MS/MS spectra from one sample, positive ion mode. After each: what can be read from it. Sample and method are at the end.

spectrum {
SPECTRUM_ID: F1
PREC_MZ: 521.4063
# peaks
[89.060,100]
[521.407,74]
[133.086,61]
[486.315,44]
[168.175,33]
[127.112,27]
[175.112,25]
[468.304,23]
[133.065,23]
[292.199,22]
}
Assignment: Likely formula C29H52N4O4 ([M+H]+, ion C29H53N4O4+). This scan alone may not settle the call. Retention time: 7.1 min.
Annotated peaks: 521.407 = precursor; 175.112 = C12H15O+; 168.175 = C11H22N+; 133.065 = C9H9O+; 127.112 = C8H15O+

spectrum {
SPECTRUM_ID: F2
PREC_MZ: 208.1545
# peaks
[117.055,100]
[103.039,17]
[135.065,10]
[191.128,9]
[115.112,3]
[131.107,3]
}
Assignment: Likely formula C9H18O4 ([M+NH4]+, ion C9H22NO4+). Some main peaks are unassigned, so the spectrum may be mixed. Retention time: 7.1 min.

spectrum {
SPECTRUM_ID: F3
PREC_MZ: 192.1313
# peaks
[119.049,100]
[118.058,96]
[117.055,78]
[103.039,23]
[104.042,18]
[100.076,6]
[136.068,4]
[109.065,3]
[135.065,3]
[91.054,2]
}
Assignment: The ion is C9H19O4+. What was isolated is the M+1 isotope of that ion. Retention time: 7.1 min.

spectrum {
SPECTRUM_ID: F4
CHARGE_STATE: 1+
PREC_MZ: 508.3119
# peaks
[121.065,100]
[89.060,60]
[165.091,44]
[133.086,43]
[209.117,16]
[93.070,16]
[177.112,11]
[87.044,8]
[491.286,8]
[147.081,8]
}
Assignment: [M+NH4]+ of C24H42O10, probably OCCOCCOCCOCCOCCOCCOCCOCCOCCOc1ccccc1. Class: Phenol ethers. Retention time: 7.0 min.
Annotated peaks: 491.286 = C24H43O10+ loss of NH3; 209.117 = C12H17O3+; 177.112 = C8H17O4+; 165.091 = C10H13O2+; 147.081 = C10H11O+; 133.086 = C6H13O3+; 121.065 = C8H9O+; 93.070 = C7H9+; 89.060 = C4H9O2+; 87.044 = C4H7O2+
Possible structures for C24H42O10 [M+NH4]+ (probability): 76% OCCOCCOCCOCCOCCOCCOCCOCCOCCOc1ccccc1; 24% something else

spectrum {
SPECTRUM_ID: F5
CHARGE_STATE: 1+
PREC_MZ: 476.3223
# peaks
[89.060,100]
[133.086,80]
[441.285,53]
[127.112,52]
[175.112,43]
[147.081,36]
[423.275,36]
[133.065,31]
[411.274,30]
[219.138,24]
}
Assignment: Losses from the precursor: H2O + NH3 to 441.285. Formula candidates: C24H46NO8+ (score 0.59, explains 87%). Under C24H46NO8+: assigned ions: 441.285 C24H41O7+, 423.275 C24H39O6+, 411.274 C23H39O6+, 219.138 C14H19O2+, 175.112 C12H15O+, 147.081 C10H11O+, 133.086 C6H13O3+, 133.065 C9H9O+, 127.112 C8H15O+, 89.060 C4H9O2+. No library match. Retention time: 7.0 min.

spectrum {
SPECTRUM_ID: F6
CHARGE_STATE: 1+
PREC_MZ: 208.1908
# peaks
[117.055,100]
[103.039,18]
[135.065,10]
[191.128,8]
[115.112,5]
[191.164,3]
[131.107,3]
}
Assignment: Ion formula probably C10H26NO3+. This scan alone may not settle the call. Some main peaks are unassigned, so the spectrum may be mixed. Retention time: 7.0 min.

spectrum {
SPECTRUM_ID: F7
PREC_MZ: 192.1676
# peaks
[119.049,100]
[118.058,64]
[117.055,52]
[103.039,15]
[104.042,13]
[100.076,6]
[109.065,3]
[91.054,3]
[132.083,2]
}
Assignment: No confident formula. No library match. Retention time: 7.1 min.

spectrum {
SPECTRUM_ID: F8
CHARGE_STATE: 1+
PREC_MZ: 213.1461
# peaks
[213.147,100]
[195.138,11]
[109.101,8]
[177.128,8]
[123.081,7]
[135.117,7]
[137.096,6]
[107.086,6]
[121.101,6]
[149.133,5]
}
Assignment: Ion formula probably C10H22NaO3+. Another ion of the same compound would help confirm this. Retention time: 7.0 min.

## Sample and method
Source given for the study: environmental samples
Acquired on: Q Exactive
Preparation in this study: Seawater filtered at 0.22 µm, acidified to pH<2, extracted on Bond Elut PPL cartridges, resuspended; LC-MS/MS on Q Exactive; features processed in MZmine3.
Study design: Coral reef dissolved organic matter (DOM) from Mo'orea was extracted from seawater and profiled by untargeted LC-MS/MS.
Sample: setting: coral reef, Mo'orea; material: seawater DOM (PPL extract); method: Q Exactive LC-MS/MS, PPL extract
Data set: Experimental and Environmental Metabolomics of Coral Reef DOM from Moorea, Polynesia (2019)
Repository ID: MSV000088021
